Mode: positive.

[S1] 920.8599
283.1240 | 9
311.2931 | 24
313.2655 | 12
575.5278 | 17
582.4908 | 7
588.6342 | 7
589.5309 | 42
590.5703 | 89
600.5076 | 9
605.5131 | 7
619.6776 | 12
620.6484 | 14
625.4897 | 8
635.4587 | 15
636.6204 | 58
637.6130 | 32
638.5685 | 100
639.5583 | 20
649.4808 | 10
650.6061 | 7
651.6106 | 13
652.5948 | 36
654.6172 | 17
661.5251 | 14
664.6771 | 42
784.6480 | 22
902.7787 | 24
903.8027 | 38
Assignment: Composition C58H114NO6+; not identified further. tR 4155 s.

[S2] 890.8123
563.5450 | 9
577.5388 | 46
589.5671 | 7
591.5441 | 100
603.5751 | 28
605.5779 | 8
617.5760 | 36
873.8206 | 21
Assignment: Composition C56H108NO6+; not identified further. This scan alone may not settle the call. tR 4168 s.

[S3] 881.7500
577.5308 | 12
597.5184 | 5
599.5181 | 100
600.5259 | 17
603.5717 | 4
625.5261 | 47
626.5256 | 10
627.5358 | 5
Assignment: Composition C55H102NaO6+; not identified further. This scan alone may not settle the call. tR 4143 s.

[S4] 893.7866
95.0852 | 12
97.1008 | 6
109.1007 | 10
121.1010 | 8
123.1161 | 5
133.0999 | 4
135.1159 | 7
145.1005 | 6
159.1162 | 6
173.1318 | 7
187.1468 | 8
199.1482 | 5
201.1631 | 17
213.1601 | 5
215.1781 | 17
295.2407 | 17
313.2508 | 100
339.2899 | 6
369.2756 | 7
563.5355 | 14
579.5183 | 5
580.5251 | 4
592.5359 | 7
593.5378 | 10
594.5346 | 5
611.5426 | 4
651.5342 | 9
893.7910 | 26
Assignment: Low-mass fragments fit 173.1318 C13H17+, 159.1162 C12H15+, 145.1005 C11H13+, 135.1159 C10H15+, 121.1010 C9H13+, 109.1007 C8H13+, 97.1008 C7H13+, 95.0852 C7H11+. tR 4178 s.

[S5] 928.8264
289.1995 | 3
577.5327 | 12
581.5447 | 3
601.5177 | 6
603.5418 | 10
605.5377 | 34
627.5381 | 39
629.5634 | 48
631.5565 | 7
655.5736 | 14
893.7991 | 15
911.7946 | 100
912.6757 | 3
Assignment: Composition C59H110NO6+; not identified further. tR 4166 s.

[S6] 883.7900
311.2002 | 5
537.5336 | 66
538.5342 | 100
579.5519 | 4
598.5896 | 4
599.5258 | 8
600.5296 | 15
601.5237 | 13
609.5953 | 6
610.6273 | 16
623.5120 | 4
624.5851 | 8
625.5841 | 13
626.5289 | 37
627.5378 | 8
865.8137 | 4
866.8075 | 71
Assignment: Ion formula probably C57H104NO5+. What was isolated is the M+1 isotope of that ion. tR 4157 s.

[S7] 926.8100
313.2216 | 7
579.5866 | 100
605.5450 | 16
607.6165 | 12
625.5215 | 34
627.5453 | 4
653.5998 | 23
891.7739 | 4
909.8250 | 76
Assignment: C59H108NO6+; most likely C59H104O6 as [M+NH4]+. No structure assigned. tR 4170 s.

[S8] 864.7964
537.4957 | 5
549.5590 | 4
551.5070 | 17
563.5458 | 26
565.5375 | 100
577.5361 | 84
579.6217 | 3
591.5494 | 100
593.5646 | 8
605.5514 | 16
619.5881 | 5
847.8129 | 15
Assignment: Ion formula probably C54H106NO6+. tR 4176 s.

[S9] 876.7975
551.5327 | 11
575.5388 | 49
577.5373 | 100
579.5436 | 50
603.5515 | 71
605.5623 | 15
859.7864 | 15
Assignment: Ion formula probably C55H106NO6+. tR 4180 s.

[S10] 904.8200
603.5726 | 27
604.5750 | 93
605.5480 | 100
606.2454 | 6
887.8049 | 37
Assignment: Ion formula probably C57H108NO6+. tR 4133 s.

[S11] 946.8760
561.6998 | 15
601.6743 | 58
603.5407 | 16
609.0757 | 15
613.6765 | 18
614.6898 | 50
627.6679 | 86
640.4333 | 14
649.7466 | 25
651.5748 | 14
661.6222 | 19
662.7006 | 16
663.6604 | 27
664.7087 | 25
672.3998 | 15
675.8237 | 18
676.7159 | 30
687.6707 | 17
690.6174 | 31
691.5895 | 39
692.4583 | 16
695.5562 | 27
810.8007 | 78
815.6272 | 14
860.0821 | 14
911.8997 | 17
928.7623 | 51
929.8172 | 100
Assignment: Composition C60H116NO6+; not identified further. tR 4138 s.

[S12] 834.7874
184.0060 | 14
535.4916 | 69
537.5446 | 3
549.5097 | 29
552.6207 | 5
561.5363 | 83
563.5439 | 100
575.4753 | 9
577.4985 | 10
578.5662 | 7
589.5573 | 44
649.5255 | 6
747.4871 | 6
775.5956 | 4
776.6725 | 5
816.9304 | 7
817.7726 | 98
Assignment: Composition C53H104NO5+; not identified further. tR 4183 s.

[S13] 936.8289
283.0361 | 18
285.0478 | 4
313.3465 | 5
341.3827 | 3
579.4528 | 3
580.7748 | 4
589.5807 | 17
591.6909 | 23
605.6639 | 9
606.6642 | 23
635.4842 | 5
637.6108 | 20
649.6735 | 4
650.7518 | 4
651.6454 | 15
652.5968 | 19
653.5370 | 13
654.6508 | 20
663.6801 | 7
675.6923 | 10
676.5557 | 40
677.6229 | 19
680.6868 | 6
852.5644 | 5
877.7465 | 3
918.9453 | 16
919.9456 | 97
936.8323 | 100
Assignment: Ion formula probably C61H110NO5+. Another ion of the same compound would help confirm this. tR 4164 s.

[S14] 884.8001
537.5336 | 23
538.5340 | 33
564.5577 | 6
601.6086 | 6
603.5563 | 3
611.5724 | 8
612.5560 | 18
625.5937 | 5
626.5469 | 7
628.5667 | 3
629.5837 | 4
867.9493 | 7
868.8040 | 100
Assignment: Ion formula probably C57H106NO5+. Another ion of the same compound would help confirm this. tR 4178 s.

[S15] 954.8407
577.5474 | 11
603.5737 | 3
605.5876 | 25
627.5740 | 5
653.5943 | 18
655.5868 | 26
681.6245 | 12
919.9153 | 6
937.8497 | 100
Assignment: Ion formula probably C61H112NO6+. tR 4175 s.

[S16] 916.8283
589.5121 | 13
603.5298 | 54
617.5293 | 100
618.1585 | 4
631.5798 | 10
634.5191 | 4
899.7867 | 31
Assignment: Composition C58H110NO6+; not identified further. This scan alone may not settle the call. tR 4169 s.

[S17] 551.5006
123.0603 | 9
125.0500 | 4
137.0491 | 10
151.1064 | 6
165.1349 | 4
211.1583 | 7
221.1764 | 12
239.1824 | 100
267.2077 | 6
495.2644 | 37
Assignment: Composition C35H67O4+; not identified further. This scan alone may not settle the call. tR 4154 s.

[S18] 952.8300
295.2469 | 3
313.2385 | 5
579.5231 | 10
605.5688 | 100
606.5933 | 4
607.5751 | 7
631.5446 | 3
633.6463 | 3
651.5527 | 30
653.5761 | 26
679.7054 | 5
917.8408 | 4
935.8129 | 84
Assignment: Ion formula probably C61H110NO6+. This scan alone may not settle the call. tR 4172 s.
Annotated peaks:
  651.5527 C40H75O6+

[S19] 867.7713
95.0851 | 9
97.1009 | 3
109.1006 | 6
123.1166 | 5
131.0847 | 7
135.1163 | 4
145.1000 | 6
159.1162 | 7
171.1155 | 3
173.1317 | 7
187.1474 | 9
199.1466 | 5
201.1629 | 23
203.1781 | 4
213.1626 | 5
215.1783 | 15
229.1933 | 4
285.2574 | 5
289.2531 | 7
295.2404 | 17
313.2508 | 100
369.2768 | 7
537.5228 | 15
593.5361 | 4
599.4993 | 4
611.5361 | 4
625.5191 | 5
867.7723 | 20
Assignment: Ion formula probably C57H103O5+. This scan alone may not settle the call. tR 4187 s.
Annotated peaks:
  95.0851 C7H11+
  109.1006 C8H13+
  123.1166 C9H15+
  131.0847 C10H11+
  145.1000 C11H13+
  159.1162 C12H15+
  173.1317 C13H17+
  187.1474 C14H19+
  199.1466 C15H19+
  201.1629 C15H21+
  213.1626 C16H21+
  215.1783 C16H23+
  229.1933 C17H25+
  285.2574 C21H33+
  295.2404 C22H31+
  313.2508 C22H33O+
  369.2768 C25H37O2+
  537.5228 C35H69O3+
  625.5191 C41H69O4+
  867.7723 C57H103O5+ (precursor)

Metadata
Source: Homo sapiens
Acquired on: LTQ Orbitrap Velos
Preparation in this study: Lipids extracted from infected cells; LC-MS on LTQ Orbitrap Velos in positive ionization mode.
Strain: 2B4
Treatment: icSARS-CoV infection
Dose: MOI 5
Time: 0 h post-infection
Material: cells
Method: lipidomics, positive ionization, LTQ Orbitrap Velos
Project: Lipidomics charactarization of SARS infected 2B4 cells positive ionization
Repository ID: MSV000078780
